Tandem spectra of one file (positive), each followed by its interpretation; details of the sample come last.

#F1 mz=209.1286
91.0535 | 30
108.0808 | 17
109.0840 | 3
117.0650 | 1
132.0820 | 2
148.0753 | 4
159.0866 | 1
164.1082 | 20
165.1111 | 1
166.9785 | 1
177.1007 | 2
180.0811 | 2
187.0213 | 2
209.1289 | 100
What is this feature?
Ion formula probably C11H17N2O2+. A better scan would help confirm this. Confidence 0.83. RT 100 s.
Peak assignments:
91.0535 C7H7+
108.0808 C7H10N+
117.0650 C4H9N2O2+ loss of C7H8
148.0753 C9H10NO+ loss of C2H7NO
209.1289 C11H17N2O2+ precursor

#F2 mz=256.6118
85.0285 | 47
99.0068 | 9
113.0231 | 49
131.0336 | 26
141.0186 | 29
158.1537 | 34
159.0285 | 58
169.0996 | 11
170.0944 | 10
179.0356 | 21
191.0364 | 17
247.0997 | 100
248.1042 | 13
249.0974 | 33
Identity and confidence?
Formula: undetermined. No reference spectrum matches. RT 105 s.

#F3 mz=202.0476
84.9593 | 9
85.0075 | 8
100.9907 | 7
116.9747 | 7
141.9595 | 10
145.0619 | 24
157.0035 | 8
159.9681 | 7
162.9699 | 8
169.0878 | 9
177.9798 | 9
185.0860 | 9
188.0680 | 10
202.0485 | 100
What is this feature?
The ion is C9H9NNaO3+. Another ion of the same compound would help confirm this. RT 107 s.

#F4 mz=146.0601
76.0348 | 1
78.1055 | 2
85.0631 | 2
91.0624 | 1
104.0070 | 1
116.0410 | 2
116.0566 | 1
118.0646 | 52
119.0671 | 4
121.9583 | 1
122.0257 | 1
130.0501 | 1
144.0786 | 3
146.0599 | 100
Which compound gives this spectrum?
The ion is C9H8NO+. A better scan would help confirm this. Confidence 0.98. RT 93 s.
Peak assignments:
118.0646 C8H8N+ loss of CO
146.0599 C9H8NO+ precursor

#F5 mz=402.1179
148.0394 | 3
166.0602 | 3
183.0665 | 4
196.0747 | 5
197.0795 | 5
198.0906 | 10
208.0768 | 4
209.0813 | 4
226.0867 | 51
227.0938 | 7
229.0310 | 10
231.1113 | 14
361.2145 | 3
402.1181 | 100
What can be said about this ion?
Ion formula probably C20H20NO8+. Confidence 0.63. RT 103 s.
Peak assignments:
148.0394 C8H6NO2+
196.0747 C13H10NO+
197.0795 C10H13O4+
198.0906 C13H12NO+
209.0813 C11H13O4+
226.0867 C14H12NO2+
227.0938 C14H13NO2+•
402.1181 C20H20NO8+ precursor

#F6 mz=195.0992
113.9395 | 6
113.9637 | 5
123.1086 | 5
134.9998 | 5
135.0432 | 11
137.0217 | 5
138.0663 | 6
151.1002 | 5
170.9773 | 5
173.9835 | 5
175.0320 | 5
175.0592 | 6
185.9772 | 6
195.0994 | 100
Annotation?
Ion formula probably C9H16NaO3+. A better scan would help confirm this. RT 101 s.

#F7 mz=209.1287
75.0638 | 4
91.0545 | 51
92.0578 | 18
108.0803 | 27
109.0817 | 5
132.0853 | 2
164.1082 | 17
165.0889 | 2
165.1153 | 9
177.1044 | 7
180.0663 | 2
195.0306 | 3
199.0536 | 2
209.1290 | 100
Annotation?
Ion formula probably C11H17N2O2+. A better scan would help confirm this. Confidence 0.83. RT 101 s.
Peak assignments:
91.0545 C7H7+
108.0803 C7H10N+
165.1153 C10H15NO+•
209.1290 C11H17N2O2+ precursor

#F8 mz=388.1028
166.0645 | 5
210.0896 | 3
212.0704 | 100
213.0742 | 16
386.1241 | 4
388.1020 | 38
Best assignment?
C19H18NO8+; most likely C19H17NO8 as [M+H]+. No structure assigned. Confidence 0.74. RT 108 s.
Peak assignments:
166.0645 C12H8N+
212.0704 C13H10NO2+
388.1020 C19H18NO8+ precursor
Candidates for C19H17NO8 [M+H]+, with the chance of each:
O=C(O)C1OC(Oc2cccc(-c3nc4ccccc4o3)c2)C(O)C(O)C1O 43%
none of these 57%

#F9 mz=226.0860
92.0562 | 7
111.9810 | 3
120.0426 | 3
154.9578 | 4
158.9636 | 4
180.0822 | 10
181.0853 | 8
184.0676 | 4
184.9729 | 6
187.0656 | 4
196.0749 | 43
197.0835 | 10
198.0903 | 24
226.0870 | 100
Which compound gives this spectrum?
C14H12NO2+; most likely C14H11NO2 as [M+H]+. No structure assigned. Confidence 0.76. RT 110 s.
Peak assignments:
196.0749 C13H10NO+ loss of CH2O
197.0835 C13H11NO+•
198.0903 C13H12NO+ loss of CO
226.0870 C14H12NO2+ precursor

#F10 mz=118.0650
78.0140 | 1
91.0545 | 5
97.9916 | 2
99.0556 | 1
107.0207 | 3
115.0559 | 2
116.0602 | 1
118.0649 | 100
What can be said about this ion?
The ion is C8H8N+. RT 91 s.

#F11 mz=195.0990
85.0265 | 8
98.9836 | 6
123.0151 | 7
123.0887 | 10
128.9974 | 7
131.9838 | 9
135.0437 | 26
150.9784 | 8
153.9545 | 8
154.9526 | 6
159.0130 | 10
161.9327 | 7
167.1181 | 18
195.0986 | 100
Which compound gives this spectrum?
Ion formula probably C9H16NaO3+. A better scan would help confirm this. RT 99 s.

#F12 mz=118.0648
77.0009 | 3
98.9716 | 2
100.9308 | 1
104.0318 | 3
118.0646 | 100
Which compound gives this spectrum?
Ion formula probably C8H8N+. A better scan would help confirm this. RT 93 s.

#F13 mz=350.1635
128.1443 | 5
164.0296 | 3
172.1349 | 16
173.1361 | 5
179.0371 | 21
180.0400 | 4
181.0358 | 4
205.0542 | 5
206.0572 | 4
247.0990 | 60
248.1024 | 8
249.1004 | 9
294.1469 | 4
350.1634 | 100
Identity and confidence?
C18H25ClN3O2+; most likely C18H24ClN3O2 as [M+H]+. No structure assigned. A better scan would help confirm this. Confidence 0.81. RT 116 s.
Peak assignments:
179.0371 C9H8ClN2+
247.0990 C14H16ClN2+
350.1634 C18H25ClN3O2+ precursor
Candidates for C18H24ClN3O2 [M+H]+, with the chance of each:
CCN(CCCC(C)Nc1ccnc2cccc(Cl)c12)CC(=O)O (in silico) 7%
CC(=O)OCCNCCCC(C)Nc1ccnc2cc(Cl)ccc12 (in silico) 5%
CCN(CCCC(C)Nc1ccnc2cc(Cl)ccc12)CC(=O)O (in silico) 3%
none of these 85%

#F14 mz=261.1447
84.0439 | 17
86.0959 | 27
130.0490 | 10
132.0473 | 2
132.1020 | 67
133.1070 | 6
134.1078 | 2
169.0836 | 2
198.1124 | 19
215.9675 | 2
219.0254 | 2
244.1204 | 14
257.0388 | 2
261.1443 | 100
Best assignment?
Tentatively gamma-Glutamylleucine, CC(C)CC(NC(=O)CCC(N)C(=O)O)C(=O)O or a related isomer (C11H20N2O5, [M+H]+). Confidence 0.55. RT 93 s.
Peak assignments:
84.0439 C4H6NO+
86.0959 C5H12N+
130.0490 C5H8NO3+
132.1020 C6H14NO2+
198.1124 C10H16NO3+ loss of CH5NO2
261.1443 C11H21N2O5+ precursor
Candidates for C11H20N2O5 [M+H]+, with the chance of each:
gamma-Glutamylleucine, CC(C)CC(NC(=O)CCC(N)C(=O)O)C(=O)O 55%
gamma-Glu-Ile, CCC(C)C(NC(=O)CCC(N)C(=O)O)C(=O)O 15%
2-[[(4S)-4-amino-4-carboxybutanoyl]amino]hexanoic acid, CCCCC(NC(=O)CCC(N)C(=O)O)C(=O)O 8%
none of these 22%

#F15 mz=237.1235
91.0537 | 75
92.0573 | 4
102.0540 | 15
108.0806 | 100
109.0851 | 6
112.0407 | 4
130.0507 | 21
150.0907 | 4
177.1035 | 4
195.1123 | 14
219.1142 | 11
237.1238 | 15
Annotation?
Tentatively O-Desmethyl-lacosamide, CC(=O)NC(CO)C(=O)NCc1ccccc1 (C12H16N2O3, [M+H]+). Class: Carboxylic acids and derivatives. Confidence 0.67. RT 113 s.
Peak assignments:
91.0537 C7H7+
102.0540 C4H8NO2+
108.0806 C7H10N+
195.1123 C10H15N2O2+ loss of C2H2O
237.1238 C12H17N2O3+ precursor
Candidates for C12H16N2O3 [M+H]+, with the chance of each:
O-Desmethyl-lacosamide, CC(=O)NC(CO)C(=O)NCc1ccccc1 67%
none of these 33%

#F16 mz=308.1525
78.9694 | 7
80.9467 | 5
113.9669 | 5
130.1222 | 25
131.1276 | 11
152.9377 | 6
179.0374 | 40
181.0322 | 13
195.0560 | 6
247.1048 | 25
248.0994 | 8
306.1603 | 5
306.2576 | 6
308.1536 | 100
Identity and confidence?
Tentatively Cletoquine, CC(CCCNCCO)Nc1ccnc2cc(Cl)ccc12 (C16H22ClN3O, [M+H]+). RT 100 s.

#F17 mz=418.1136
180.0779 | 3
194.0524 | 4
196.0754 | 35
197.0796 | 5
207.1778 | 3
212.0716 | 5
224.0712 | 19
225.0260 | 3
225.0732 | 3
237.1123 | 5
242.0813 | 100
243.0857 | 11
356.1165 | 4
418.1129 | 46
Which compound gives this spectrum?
Ion formula probably C20H20NO9+. Confidence 0.57. RT 107 s.
Peak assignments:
196.0754 C13H10NO+
242.0813 C14H12NO3+
418.1129 C20H20NO9+ precursor

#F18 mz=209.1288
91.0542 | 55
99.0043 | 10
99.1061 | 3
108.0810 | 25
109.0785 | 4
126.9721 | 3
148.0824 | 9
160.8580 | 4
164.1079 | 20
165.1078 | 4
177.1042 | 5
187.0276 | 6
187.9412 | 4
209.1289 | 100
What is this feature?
Ion formula probably C11H17N2O2+. Confidence 0.84. RT 99 s.
Peak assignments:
91.0542 C7H7+
108.0810 C7H10N+
209.1289 C11H17N2O2+ precursor

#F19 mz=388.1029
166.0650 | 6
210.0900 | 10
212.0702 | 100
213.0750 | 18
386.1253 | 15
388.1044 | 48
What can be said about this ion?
C19H18NO8+; most likely C19H17NO8 as [M+H]+. No structure assigned. Confidence 0.74. RT 107 s.
Peak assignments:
166.0650 C12H8N+
210.0900 C14H12NO+
212.0702 C13H10NO2+
388.1044 C19H18NO8+ precursor
Candidates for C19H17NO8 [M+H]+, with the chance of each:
O=C(O)C1OC(Oc2cccc(-c3nc4ccccc4o3)c2)C(O)C(O)C1O 43%
none of these 57%

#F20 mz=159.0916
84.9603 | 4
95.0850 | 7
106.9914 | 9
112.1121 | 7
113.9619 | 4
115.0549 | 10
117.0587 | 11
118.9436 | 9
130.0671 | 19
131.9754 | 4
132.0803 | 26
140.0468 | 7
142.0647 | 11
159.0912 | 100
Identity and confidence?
C10H11N2+; most likely C10H10N2 as [M+H]+. No structure assigned. RT 93 s.

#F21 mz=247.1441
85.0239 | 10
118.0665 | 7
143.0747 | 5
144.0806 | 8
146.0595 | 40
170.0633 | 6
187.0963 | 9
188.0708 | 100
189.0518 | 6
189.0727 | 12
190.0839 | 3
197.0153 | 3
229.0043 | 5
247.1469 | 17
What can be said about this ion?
The ion is C14H19N2O2+. A better scan would help confirm this. Confidence 0.95. RT 103 s.
Peak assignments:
144.0806 C10H10N+
146.0595 C9H8NO+
188.0708 C11H10NO2+ loss of C3H9N

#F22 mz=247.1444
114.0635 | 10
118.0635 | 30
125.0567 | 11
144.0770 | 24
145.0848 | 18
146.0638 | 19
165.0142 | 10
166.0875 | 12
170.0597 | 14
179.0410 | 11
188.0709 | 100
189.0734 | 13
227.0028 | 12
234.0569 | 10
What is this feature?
The ion is C14H19N2O2+. RT 98 s.

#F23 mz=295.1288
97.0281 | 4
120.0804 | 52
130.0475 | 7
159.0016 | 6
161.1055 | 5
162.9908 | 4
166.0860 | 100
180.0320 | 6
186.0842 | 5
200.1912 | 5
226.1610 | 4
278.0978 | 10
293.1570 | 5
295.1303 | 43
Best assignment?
Tentatively Glutamylphenylalanine, NC(CCC(=O)NC(Cc1ccccc1)C(=O)O)C(=O)O (C14H18N2O5, [M+H]+). Class: Carboxylic acids and derivatives. Confidence 0.56. RT 105 s.
Peak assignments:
97.0281 C5H5O2+
120.0804 C8H10N+
166.0860 C9H12NO2+
295.1303 C14H19N2O5+ precursor
Candidates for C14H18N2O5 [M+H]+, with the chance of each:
Glutamylphenylalanine, NC(CCC(=O)NC(Cc1ccccc1)C(=O)O)C(=O)O 56%
none of these 44%

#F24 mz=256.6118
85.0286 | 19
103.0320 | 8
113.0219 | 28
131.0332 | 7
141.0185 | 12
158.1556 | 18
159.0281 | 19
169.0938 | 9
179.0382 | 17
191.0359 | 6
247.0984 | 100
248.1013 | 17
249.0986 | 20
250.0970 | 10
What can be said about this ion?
Formula: undetermined. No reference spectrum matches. RT 104 s.

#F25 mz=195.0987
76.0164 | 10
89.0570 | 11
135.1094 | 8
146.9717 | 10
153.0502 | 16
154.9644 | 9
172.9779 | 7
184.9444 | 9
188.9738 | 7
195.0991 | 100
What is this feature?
Ion formula probably C9H16NaO3+. A better scan would help confirm this. RT 101 s.

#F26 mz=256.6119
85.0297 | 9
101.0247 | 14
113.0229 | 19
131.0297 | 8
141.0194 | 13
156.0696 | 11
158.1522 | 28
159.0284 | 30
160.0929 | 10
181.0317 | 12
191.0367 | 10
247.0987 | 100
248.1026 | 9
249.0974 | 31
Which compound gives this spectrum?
Formula: undetermined. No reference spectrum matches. RT 102 s.

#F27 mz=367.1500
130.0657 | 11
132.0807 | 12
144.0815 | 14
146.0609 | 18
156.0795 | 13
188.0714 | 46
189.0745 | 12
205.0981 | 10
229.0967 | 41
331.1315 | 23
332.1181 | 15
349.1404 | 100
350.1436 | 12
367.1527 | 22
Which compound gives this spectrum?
The ion is C17H23N2O7+. RT 93 s.

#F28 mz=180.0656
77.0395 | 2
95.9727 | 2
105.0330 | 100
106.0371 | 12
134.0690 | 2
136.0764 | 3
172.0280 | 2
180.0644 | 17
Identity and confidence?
The ion is C9H10NO3+. A better scan would help confirm this. Confidence 0.98. RT 106 s.
Peak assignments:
105.0330 C7H5O+ loss of C2H5NO2
180.0644 C9H10NO3+ precursor

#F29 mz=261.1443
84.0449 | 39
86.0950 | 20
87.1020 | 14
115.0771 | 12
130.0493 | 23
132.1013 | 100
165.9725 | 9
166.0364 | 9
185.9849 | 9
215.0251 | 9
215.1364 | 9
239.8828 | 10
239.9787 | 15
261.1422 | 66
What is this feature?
Mass differences fit C5H7NO3 to 132.1013. Fragments with one fitting formula: 130.0493 C5H8NO3+, 84.0449 C4H6NO+. Possible markers: 84.0449 (glutamate or glutamine fragment). Tentative formulas, best first: C11H21N2O5+ 0.41. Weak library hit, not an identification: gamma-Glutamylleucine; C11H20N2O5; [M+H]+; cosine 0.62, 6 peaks. RT 91 s.

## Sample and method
Organism or sample type: Homo sapiens
Instrument: maXis 4G
Preparation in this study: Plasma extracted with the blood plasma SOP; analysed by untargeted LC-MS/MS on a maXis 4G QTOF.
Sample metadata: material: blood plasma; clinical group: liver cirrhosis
Data set: Nobel twin study blood plasma
MassIVE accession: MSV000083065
